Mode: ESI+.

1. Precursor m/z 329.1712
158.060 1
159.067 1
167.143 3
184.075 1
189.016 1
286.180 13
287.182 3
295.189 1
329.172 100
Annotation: Composition C18H26NaO4+; not identified further. Another ion of the same compound would help confirm this. Eluted at 12.0 min.

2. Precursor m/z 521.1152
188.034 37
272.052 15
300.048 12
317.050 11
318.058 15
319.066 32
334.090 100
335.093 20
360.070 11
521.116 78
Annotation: Ion formula probably C30H21N2O5S+. Eluted at 12.0 min.
Peaks: 521.116 = C30H21N2O5S+ (precursor); 334.090 = C20H16NO2S+; 319.066 = C19H13NO2S+•; 318.058 = C19H12NO2S+; 317.050 = C19H11NO2S+•; 300.048 = C19H10NOS+; 188.034 = C10H6NO3+

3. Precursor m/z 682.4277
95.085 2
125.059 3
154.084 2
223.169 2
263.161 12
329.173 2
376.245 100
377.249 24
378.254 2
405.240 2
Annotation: Candidate ion formulas, none certain: C40H60NO8+, score 0.15. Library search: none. Eluted at 12.0 min.

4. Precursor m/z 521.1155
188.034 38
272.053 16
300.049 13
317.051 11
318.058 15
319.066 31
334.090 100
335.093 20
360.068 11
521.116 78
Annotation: Ion formula probably C30H21N2O5S+. Eluted at 12.0 min.
Peaks: 521.116 = C30H21N2O5S+ (precursor); 360.068 = C21H14NO3S+; 334.090 = C20H16NO2S+; 319.066 = C19H13NO2S+•; 318.058 = C19H12NO2S+; 317.051 = C19H11NO2S+•; 188.034 = C10H6NO3+

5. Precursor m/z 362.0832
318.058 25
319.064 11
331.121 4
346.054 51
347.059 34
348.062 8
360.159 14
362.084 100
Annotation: Candidate ion formulas, none certain: C15H17NNaO8+, score 0.26; C10H21NO11P+, score 0.16; C17H21BrN3O+, score 0.12. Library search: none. Eluted at 12.0 min.

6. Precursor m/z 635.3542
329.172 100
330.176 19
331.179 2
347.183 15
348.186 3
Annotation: Ion formula probably C36H52NaO8+. Eluted at 12.0 min.

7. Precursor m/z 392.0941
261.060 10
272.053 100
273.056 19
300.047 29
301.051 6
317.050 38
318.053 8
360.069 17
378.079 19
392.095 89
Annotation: Ion formula probably C22H18NO4S+. Eluted at 12.0 min.
Chance of each structure for C22H17NO4S [M+H]+: 0.09 COC(=O)C(C(=O)OC)c1cc2ccccc2cc1-c1nc2ccccc2s1; 0.08 dimethyl 1-dibenzothiophen-3-ylazepine-2,3-dicarboxylate, COC(=O)C1=C(C(=O)OC)N(c2ccc3c(c2)sc2ccccc23)C=CC=C1; 0.83 other
Peaks: 392.095 = C22H18NO4S+ (precursor); 378.079 = C21H16NO4S+ (loss of CH2); 360.069 = C21H14NO3S+ (loss of CH4O); 317.050 = C19H11NO2S+•; 300.047 = C19H10NOS+ (loss of C3H8O3); 272.053 = C18H10NS+; 261.060 = C17H11NS+•

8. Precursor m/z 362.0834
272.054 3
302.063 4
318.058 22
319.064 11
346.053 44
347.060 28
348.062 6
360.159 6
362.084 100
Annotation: C21H16NO3S+; most likely C21H15NO3S as [M+H]+. No structure assigned. Eluted at 12.0 min.
Peaks: 362.084 = C21H16NO3S+ (precursor); 347.060 = C20H13NO3S+•; 346.053 = C20H12NO3S+ (loss of CH4); 319.064 = C19H13NO2S+•; 318.058 = C19H12NO2S+ (loss of C2H4O); 302.063 = C19H12NOS+ (loss of C2H4O2)

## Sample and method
Organism or sample type: Burkholderia
Mass spectrometer: impact
Preparation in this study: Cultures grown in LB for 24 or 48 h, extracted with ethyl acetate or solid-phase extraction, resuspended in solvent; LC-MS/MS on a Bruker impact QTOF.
Sample metadata: strain: Burkholderia thailandensis E264; time: 48 h; extract: ethyl acetate; medium: LB
Data set: Burkholderia trimethoprim LB
MassIVE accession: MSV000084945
